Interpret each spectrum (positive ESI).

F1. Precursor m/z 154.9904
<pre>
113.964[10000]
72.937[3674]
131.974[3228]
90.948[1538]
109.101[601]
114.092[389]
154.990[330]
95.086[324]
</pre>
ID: Reads as inorganic or metal-containing ion. RT = 458 s

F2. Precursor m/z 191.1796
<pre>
135.081[10000]
191.180[9688] [C14H23+ (precursor)]
135.117[6719] [C10H15+ (C4H8 lost)]
121.101[5371] [C9H13+ (C5H10 lost)]
107.049[3887]
107.086[2710] [C8H11+ (C6H12 lost)]
95.086[2537] [C7H11+ (C7H12 lost)]
149.096[2505]
109.101[1998] [C8H13+ (C6H10 lost)]
83.086[1814] [C6H11+]
167.978[1733]
149.133[1396] [C11H17+ (C3H6 lost)]
105.963[1364]
145.101[1230]
139.982[1207]
93.070[1180] [C7H9+ (C7H14 lost)]
121.065[1025]
69.070[1010] [C5H9+]
97.101[878] [C7H13+ (C7H10 lost)]
55.055[718] [C4H7+]
173.096[711]
116.966[607]
</pre>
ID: The ion is C14H23+. RT = 456 s

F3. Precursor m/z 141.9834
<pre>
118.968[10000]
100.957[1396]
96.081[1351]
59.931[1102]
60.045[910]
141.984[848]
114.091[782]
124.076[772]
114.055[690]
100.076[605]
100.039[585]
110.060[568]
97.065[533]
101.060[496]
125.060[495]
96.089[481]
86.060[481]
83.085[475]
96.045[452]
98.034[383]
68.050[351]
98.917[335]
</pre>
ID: Not annotated. RT = 468 s

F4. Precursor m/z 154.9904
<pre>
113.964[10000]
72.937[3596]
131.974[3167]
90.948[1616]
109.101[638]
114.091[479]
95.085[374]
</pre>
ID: Reads as inorganic or metal-containing ion. RT = 453 s

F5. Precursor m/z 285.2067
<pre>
267.196[10000] [C16H27O3+ (H2O lost)]
262.140[5645]
249.185[5508] [C16H25O2+ (2 H2O lost)]
69.070[1901] [C5H9+]
221.191[1570] [C15H25O+ (CH2O2 + H2O lost)]
95.086[1349] [C7H11+]
137.096[1344] [C9H13O+]
125.097[1071] [C8H13O+]
151.112[1029] [C10H15O+]
133.102[1015] [C10H13+]
109.102[1007] [C8H13+]
83.086[997] [C6H11+]
107.086[924] [C8H11+]
67.055[911] [C5H7+]
81.070[901] [C6H9+]
121.102[900] [C9H13+]
123.081[895] [C8H11O+]
147.117[881] [C11H15+]
135.117[836] [C10H15+]
119.086[817] [C9H11+]
93.070[812] [C7H9+]
97.102[810] [C7H13+]
</pre>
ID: A weak lead: FA 16:2;O2, C16H28O4, [M+H]+. RT = 449 s

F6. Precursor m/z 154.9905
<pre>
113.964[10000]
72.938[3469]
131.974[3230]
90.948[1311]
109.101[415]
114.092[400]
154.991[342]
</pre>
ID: Reads as inorganic or metal-containing ion. RT = 468 s

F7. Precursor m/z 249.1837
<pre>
249.183[10000] [C14H26NaO2+ (precursor)]
109.101[1830] [C8H13+]
231.139[753]
123.117[741] [C9H15+]
135.117[737] [C10H15+]
123.080[670] [C8H11O+]
95.086[654] [C7H11+]
107.086[646] [C8H11+]
84.960[566]
121.101[547] [C9H13+]
135.081[547]
165.092[524]
231.211[465]
81.070[459] [C6H9+]
133.102[427] [C10H13+]
231.174[421]
147.117[409] [C11H15+]
143.997[402]
119.086[373] [C9H11+]
59.050[348] [C3H7O+]
85.065[329] [C5H9O+]
175.148[320] [C13H19+ (CH7NaO2 lost)]
</pre>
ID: C14H26NaO2+; most likely C14H26O2 as [M+Na]+. No structure assigned. Another ion of the same compound would help confirm this. RT = 455 s

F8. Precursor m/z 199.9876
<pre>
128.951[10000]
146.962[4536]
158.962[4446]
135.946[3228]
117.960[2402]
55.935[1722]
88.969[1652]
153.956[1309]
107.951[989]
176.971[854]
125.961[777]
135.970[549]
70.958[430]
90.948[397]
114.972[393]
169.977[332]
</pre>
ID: Reads as inorganic or metal-containing ion. RT = 459 s

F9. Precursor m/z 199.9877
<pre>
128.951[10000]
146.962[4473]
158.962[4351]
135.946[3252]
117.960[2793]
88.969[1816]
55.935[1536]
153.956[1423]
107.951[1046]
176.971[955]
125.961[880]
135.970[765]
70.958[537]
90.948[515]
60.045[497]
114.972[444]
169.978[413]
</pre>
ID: Reads as inorganic or metal-containing ion. RT = 469 s

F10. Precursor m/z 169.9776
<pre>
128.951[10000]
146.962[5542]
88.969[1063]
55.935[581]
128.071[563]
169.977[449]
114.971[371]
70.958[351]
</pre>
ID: Reads as inorganic or metal-containing ion. RT = 471 s

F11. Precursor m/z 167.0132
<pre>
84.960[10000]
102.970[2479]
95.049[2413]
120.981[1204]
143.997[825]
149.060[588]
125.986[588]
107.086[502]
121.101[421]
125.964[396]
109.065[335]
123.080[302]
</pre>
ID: Reads as inorganic or metal-containing ion. RT = 462 s

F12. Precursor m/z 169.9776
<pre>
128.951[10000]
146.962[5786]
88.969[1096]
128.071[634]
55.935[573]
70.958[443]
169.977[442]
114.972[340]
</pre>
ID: Reads as inorganic or metal-containing ion. RT = 460 s

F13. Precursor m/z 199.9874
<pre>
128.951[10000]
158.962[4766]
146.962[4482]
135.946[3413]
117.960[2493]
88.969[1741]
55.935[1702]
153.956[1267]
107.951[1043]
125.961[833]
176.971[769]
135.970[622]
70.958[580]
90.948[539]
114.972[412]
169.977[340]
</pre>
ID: Reads as inorganic or metal-containing ion. RT = 453 s

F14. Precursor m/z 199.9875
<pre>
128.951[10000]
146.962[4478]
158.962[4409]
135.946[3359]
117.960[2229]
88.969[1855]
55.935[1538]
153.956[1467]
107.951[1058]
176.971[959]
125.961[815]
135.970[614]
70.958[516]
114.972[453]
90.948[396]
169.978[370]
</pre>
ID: Reads as inorganic or metal-containing ion. RT = 464 s

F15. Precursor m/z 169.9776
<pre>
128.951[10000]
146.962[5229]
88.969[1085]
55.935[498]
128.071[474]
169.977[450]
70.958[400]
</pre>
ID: Reads as inorganic or metal-containing ion. RT = 449 s

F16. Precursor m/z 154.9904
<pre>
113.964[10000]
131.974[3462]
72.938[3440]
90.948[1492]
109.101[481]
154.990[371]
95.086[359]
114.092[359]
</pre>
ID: Reads as inorganic or metal-containing ion. RT = 463 s

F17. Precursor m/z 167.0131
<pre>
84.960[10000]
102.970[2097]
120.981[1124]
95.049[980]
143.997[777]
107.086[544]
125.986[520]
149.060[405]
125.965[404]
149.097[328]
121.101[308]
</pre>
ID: Reads as inorganic or metal-containing ion. RT = 452 s

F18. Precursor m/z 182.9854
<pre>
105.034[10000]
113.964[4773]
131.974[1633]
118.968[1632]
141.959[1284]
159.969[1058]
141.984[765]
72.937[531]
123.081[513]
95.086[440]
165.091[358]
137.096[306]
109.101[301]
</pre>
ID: Reads as inorganic or metal-containing ion. RT = 461 s

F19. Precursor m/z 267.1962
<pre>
249.185[10000] [C16H25O2+ (H2O lost)]
267.196[9565] [C16H27O3+ (precursor)]
109.101[6729] [C8H13+]
203.140[6084]
119.049[5708] [C8H7O+]
221.190[4875] [C15H25O+ (CH2O2 lost)]
95.086[4001] [C7H11+]
212.144[3401]
93.070[3066] [C7H9+]
123.117[2893] [C9H15+]
107.086[2881] [C8H11+]
151.112[2869] [C10H15O+]
81.070[2720] [C6H9+]
121.102[2637] [C9H13+]
113.096[2520] [C7H13O+]
119.086[2438] [C9H11+]
83.086[2329] [C6H11+]
67.055[2255] [C5H7+]
85.101[2018] [C6H13+]
135.117[2018] [C10H15+]
69.070[1993] [C5H9+]
125.096[1854] [C8H13O+]
</pre>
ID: The ion is C16H27O3+. A better scan would help confirm this. RT = 464 s

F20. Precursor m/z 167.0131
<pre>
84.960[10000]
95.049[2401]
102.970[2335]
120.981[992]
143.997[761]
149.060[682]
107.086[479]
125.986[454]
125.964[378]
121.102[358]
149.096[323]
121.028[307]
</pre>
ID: Reads as inorganic or metal-containing ion. RT = 467 s

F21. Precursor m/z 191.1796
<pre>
191.180[10000] [C14H23+ (precursor)]
135.081[8652]
135.117[7109] [C10H15+ (C4H8 lost)]
121.101[5498] [C9H13+ (C5H10 lost)]
107.049[3750]
107.086[3098] [C8H11+ (C6H12 lost)]
95.086[2627] [C7H11+ (C7H12 lost)]
149.133[2034] [C11H17+ (C3H6 lost)]
109.101[1978] [C8H13+ (C6H10 lost)]
83.086[1855] [C6H11+]
69.070[1210] [C5H9+]
93.070[1144] [C7H9+ (C7H14 lost)]
149.097[1109]
167.977[1022]
97.101[956] [C7H13+ (C7H10 lost)]
145.101[784]
105.963[734]
173.096[686]
55.055[659] [C4H7+]
150.014[498]
123.117[468] [C9H15+ (C5H8 lost)]
121.065[453]
</pre>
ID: The ion is C14H23+. RT = 461 s

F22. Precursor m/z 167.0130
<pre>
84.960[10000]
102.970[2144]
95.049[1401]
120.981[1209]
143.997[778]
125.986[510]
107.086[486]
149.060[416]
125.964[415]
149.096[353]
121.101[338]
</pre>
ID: Reads as inorganic or metal-containing ion. RT = 457 s

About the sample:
Species: Mus musculus
Acquired on: Q Exactive
Study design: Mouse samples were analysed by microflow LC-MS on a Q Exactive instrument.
Preparation in this study: Microflow LC on a Q Exactive.
Method: microflow LC, Q Exactive
Dataset: 07192021 samples QE data
Keywords: mouse
